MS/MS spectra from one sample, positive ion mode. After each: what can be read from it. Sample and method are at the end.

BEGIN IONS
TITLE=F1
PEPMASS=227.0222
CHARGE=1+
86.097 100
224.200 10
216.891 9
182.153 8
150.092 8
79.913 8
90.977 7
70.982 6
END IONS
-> Likely inorganic or metal-containing ion. A better scan would help confirm this. Confidence 0.78. RT 2.6 min.

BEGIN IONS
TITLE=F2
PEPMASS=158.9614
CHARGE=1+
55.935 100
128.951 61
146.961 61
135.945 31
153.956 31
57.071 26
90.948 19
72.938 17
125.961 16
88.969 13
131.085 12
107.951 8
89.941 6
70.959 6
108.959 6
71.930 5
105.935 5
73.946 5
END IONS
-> Likely inorganic or metal-containing ion. Confidence 0.80. RT 2.5 min.

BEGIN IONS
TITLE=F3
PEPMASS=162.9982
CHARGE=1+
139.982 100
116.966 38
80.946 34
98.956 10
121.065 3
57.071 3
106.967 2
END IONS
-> Likely inorganic or metal-containing ion. Confidence 0.80. RT 2.5 min.

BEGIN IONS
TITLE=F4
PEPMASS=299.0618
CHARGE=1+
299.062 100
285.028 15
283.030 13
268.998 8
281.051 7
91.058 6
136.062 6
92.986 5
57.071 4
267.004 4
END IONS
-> Likely metal adduct ion. Confidence 0.52. RT 2.5 min.

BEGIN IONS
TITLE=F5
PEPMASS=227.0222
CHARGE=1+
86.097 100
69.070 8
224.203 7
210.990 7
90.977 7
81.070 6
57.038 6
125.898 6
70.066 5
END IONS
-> Likely inorganic or metal-containing ion. A better scan would help confirm this. Confidence 0.78. RT 2.5 min.

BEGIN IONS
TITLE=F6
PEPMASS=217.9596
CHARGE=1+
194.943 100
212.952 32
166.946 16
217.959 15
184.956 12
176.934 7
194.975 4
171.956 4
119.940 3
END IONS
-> Likely inorganic or metal-containing ion. Confidence 0.80. RT 2.5 min.

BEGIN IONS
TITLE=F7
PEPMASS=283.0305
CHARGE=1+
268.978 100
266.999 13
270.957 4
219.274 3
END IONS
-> Likely inorganic or metal-containing ion. Confidence 0.80. RT 2.6 min.

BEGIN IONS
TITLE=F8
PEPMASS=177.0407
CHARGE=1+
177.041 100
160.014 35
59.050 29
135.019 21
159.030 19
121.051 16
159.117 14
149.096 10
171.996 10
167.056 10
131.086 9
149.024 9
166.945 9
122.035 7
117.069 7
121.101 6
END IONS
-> Mass differences fit NH3 to 160.014, H2O to 159.030. Small ions: 122.035 C5H4N3O+, 121.051 C5H5N4+. RT 2.6 min.

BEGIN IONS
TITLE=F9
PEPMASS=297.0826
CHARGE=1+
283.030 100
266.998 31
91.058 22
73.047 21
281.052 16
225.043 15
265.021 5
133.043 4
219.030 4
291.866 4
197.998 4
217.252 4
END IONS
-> Reads as iron adduct ion (FeC10H25O4S+). Confidence 0.68. RT 2.5 min.

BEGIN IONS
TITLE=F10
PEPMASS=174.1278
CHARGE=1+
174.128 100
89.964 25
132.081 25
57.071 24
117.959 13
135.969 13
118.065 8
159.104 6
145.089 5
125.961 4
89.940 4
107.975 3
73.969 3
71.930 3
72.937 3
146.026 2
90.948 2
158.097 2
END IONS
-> Ion formula C12H16N+; adduct and structure open. RT 2.5 min.

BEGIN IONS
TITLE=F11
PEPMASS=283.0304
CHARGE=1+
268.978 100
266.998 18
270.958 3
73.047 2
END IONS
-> Likely inorganic or metal-containing ion. Confidence 0.80. RT 2.5 min.

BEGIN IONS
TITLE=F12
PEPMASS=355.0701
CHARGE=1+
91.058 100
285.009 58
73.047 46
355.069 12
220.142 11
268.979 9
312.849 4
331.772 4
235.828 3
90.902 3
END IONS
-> Likely siloxane background ion. Confidence 0.95. RT 2.6 min.

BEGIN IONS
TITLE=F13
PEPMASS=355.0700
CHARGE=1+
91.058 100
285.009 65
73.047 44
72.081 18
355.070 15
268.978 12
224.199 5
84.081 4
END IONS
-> Likely siloxane background ion. Confidence 0.95. RT 2.5 min.

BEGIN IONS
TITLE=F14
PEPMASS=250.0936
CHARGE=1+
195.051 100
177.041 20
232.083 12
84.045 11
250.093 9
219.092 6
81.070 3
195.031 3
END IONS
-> Mass differences fit H2O to 232.083. Small ions: 84.045 C4H6NO+. Tentative formulas, best first: C10H20NO2S2+ 0.11. RT 2.5 min.

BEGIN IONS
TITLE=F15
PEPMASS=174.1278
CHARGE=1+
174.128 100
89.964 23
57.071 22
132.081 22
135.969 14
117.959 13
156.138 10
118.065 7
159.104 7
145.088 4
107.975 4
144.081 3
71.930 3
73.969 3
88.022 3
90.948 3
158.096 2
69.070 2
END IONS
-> Ion formula C12H16N+; adduct and structure open. RT 2.6 min.

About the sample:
Sample origin: Phormidium molle SAG 26.99
Mass spectrometer: Q Exactive HF
Sample: extract: solid-phase extraction of supernatant; material: culture supernatant (SPE); method: C18 reverse phase, positive ESI, Q Exactive HF
Data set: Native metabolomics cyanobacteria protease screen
Tags: Native metabolomics, Cyanobacteria, Protease, Inhibitor
